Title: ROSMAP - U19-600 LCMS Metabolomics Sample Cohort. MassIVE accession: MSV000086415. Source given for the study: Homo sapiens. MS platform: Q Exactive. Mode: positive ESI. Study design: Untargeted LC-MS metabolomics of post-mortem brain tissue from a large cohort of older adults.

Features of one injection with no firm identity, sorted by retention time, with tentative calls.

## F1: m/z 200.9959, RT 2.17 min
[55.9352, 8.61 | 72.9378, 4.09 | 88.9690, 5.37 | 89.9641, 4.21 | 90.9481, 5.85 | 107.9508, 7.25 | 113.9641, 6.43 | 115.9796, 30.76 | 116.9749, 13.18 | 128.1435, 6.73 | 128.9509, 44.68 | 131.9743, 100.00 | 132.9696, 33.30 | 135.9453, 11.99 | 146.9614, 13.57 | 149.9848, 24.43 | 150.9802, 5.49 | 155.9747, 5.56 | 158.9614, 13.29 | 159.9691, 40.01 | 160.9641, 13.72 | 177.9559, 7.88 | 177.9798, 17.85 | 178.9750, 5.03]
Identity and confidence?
Reads as inorganic or metal-containing ion. Estimated probability 0.80.

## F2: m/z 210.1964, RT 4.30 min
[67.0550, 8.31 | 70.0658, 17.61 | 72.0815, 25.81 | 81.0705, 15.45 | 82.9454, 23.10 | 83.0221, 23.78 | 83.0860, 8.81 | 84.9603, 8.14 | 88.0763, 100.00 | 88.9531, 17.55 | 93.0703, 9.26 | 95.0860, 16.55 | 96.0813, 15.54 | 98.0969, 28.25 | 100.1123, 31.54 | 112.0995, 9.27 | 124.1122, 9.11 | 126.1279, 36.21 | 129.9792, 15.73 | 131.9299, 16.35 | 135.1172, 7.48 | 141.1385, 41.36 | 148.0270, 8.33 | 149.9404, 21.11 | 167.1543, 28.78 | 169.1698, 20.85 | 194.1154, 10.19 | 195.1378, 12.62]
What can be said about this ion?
Unknown.

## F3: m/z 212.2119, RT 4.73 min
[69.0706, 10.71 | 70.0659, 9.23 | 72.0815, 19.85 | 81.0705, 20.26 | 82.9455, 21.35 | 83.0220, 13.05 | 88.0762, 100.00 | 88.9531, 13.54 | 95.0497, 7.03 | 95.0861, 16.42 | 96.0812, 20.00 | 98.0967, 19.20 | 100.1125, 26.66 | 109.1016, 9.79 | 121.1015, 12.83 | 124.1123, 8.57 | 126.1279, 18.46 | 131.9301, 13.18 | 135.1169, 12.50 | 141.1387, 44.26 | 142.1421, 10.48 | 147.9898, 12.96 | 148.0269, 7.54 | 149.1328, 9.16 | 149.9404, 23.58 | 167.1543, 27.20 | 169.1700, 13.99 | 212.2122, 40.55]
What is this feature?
C12H26N3+; most likely C12H25N3 as [M+H]+. No structure assigned. This scan alone may not settle the call. Estimated probability 0.82.
Fragment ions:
m/z 69.0706 C5H9+
m/z 70.0659 C4H8N+
m/z 72.0815 C4H10N+
m/z 81.0705 C6H9+
m/z 95.0861 C7H11+
m/z 96.0812 C6H10N+
m/z 98.0967 C6H12N+
m/z 100.1125 C6H14N+
m/z 109.1016 C8H13+
m/z 124.1123 C8H14N+ loss of C4H12N2
m/z 126.1279 C8H16N+ loss of C4H10N2
m/z 141.1387 C8H17N2+ loss of C4H9N
m/z 167.1543 C10H19N2+ loss of C2H7N
m/z 169.1700 C10H21N2+ loss of C2H5N
m/z 212.2122 precursor

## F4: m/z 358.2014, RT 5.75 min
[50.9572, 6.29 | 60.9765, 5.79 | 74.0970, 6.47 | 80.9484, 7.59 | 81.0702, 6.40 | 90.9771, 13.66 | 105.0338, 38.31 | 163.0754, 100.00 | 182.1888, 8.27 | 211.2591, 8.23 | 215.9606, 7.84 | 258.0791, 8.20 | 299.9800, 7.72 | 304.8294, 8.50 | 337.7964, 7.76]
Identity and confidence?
Tentative composition C21H28NO4+. This scan alone may not settle the call. Estimated probability 0.73.
Fragment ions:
m/z 81.0702 C6H9+
m/z 105.0338 C7H5O+
m/z 163.0754 C10H11O2+

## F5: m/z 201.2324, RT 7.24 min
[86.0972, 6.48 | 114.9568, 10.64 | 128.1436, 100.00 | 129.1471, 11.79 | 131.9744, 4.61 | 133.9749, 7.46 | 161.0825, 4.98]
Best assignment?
C12H29N2+; most likely C12H28N2 as [M+H]+. No structure assigned. Estimated probability 0.85.
Ranked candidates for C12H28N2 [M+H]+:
N,N,N',N'-tetraethylbutane-1,4-diamine, CCN(CC)CCCCN(CC)CC 0.18
not listed 0.82
Fragment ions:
m/z 86.0972 C5H12N+
m/z 128.1436 C8H18N+ loss of C4H11N

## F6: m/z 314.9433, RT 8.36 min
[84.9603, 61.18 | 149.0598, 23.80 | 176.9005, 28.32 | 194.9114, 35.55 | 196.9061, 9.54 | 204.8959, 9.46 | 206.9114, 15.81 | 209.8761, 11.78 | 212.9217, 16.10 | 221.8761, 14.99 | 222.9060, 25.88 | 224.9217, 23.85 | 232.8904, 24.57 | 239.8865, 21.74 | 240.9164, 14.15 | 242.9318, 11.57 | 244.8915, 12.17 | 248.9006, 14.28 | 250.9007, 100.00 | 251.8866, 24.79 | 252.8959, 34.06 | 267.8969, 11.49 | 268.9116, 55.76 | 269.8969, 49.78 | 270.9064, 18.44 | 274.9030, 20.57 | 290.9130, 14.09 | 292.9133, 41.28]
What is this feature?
Reads as inorganic or metal-containing ion. Estimated probability 0.80.
